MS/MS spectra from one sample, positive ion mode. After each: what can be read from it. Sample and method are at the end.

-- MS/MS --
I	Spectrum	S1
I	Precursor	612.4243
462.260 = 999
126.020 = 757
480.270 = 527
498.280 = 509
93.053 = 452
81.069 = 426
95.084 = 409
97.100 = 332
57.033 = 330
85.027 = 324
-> Small ions: 57.033 C3H5O+. RT 454 s.

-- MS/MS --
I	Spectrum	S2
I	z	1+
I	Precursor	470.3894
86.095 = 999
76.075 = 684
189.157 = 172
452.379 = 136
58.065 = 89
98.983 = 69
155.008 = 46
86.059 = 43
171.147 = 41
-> Precursor loses H2O to 452.379. Small ions: 58.065 C3H8N+. RT 478 s.

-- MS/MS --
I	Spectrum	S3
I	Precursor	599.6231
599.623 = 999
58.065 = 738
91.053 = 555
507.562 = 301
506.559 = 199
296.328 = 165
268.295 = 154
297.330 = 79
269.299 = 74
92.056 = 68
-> Small ions: 58.065 C3H8N+. RT 521 s.

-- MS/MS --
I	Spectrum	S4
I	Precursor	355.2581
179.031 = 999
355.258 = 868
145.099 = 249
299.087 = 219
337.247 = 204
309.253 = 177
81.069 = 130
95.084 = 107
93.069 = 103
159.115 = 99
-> Precursor loses H2O to 337.247, CH2O2 to 309.253. RT 406 s.

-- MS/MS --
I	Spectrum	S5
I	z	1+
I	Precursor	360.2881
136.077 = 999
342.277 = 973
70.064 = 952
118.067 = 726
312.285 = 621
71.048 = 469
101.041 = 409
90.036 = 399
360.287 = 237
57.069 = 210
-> Precursor loses H2O to 342.277, CH4S to 312.285. Small ions: 57.069 C4H9+. RT 494 s.

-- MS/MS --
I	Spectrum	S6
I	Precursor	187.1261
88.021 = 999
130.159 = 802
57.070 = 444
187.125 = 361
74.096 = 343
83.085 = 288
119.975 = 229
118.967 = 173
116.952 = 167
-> Best ion formula, uncertain: C9H19N2S+. This spectrum alone may not be enough to confirm it. (p = 0.81). RT 565 s.
Annotated peaks: m/z 57.070 C4H9+; m/z 74.096 C4H12N+; m/z 83.085 C6H11+; m/z 88.021 C3H6NS+; m/z 187.125 C9H19N2S+ precursor
Ranked candidates for C9H18N2S [M+H]+: 3-cyclohexyl-1,1-dimethylthiourea, CN(C)C(=S)NC1CCCCC1, p=0.52; other, p=0.48

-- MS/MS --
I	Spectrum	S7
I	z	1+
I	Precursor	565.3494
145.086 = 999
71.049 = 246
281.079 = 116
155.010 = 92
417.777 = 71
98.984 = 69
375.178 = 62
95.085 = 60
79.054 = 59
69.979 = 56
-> Best ion formula, uncertain: C28H54O9P+. RT 556 s.
Annotated peaks: m/z 71.049 C4H7O+; m/z 79.054 C6H7+; m/z 95.085 C7H11+; m/z 98.984 H4O4P+; m/z 145.086 C7H13O3+; m/z 155.010 C3H8O5P+; m/z 281.079 C10H18O7P+; m/z 375.178 C14H32O9P+

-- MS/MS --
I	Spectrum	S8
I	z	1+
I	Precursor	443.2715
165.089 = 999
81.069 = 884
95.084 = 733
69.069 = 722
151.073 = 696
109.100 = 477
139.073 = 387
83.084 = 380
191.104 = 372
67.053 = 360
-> Not annotated. RT 498 s.

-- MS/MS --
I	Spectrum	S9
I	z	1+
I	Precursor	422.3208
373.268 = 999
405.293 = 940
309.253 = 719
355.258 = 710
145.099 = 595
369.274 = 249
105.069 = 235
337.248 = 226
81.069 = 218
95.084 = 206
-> Precursor loses NH3 to 405.293. RT 436 s.

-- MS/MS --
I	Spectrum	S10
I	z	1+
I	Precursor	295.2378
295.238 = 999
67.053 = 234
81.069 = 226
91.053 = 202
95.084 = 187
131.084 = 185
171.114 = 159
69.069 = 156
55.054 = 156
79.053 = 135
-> Small ions: 55.054 C4H7+. RT 488 s.

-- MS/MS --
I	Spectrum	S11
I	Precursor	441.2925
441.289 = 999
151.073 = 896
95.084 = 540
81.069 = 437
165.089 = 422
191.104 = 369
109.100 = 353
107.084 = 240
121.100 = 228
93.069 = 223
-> No annotation. RT 490 s.

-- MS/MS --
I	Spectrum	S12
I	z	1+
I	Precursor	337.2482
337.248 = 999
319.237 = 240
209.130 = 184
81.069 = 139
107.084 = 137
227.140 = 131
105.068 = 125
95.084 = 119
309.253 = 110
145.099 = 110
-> Precursor loses H2O to 319.237, CO to 309.253. RT 384 s.

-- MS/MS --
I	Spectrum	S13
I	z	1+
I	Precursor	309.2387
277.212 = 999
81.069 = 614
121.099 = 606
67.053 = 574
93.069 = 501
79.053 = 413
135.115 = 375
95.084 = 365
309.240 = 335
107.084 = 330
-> Precursor loses CH4O to 277.212. RT 402 s.

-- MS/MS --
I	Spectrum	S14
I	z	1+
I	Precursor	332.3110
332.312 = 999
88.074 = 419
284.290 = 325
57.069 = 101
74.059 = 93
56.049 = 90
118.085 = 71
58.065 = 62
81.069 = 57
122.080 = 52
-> Small ions: 58.065 C3H8N+, 57.069 C4H9+, 56.049 C3H6N+. RT 395 s.

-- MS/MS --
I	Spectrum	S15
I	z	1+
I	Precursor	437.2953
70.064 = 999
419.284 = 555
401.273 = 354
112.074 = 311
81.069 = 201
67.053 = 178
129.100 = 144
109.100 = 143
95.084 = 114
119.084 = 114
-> Precursor loses H2O to 419.284, 2 H2O to 401.273. RT 372 s.

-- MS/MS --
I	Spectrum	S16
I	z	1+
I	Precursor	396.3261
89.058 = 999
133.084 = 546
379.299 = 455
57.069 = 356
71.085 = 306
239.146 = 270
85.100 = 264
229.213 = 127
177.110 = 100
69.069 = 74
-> Precursor loses NH3 to 379.299. Small ions: 57.069 C4H9+. RT 448 s.

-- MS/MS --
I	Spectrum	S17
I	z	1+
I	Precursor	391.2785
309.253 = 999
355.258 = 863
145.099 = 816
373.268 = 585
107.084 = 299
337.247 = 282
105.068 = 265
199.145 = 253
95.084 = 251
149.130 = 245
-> Precursor loses H2O to 373.268, 2 H2O to 355.258, 3 H2O to 337.247. RT 409 s.

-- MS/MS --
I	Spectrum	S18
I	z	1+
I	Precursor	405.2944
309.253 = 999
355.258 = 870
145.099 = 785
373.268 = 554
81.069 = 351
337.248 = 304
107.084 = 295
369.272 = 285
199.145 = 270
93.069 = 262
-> Precursor loses CH4O to 373.268, 2 H2O to 369.272. RT 437 s.

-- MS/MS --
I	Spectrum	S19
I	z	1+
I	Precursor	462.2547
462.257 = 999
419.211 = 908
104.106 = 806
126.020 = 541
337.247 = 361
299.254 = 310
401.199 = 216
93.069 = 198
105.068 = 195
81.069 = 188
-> Unassigned. RT 422 s.

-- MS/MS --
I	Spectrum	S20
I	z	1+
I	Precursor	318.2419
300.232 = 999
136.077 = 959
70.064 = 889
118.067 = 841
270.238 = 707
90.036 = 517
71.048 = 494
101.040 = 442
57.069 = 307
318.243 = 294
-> Precursor loses H2O to 300.232, CH4S to 270.238. Small ions: 57.069 C4H9+. RT 439 s.

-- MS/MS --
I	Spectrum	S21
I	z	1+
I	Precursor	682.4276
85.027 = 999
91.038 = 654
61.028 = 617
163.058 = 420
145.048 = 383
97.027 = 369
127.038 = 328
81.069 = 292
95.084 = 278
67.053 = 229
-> Small ions: 61.028 C2H5O2+. RT 467 s.

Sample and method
Organism: Mus musculus
Acquired on: Q Exactive
Strain: C57BL/6J
Method: Q Exactive
Material: feces
Data set: Hyperglycemic Gut Antibiotic Resilience
